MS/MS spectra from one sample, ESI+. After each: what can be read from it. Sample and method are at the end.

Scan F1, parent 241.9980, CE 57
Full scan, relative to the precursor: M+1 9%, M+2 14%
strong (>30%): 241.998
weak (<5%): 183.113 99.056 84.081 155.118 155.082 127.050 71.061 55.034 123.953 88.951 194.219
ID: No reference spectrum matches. No confident formula. Elutes at 137 s.

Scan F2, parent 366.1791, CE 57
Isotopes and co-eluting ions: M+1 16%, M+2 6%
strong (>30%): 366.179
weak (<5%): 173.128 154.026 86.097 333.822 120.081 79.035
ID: [M+K]+ of C16H29N3O4; a weak lead is Leu-Val-Pro, CC(C)CC(N)C(=O)NC(C(=O)N1CCCC1C(=O)O)C(C)C or something close to it. Another ion of the same compound would help confirm this. Elutes at 137 s.
Peaks:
366.179 C16H29KN3O4+ (precursor)
173.128 C8H17N2O2+ (loss of C8H12KNO2)
120.081 C8H10N+
86.097 C5H12N+

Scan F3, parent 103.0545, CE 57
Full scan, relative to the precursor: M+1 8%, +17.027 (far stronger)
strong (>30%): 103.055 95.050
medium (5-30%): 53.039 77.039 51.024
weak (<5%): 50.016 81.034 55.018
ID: Ion formula C8H7+; adduct and structure open. Elutes at 137 s.

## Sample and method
Acquired on: Thermo Q Exactive HF hybrid Orbitrap
Dose: 20 µM
Treatment: Disopyramidephosphate
Material: bacterial growth medium
Medium: Brain Heart Infusion
Run type: medium control
Sample: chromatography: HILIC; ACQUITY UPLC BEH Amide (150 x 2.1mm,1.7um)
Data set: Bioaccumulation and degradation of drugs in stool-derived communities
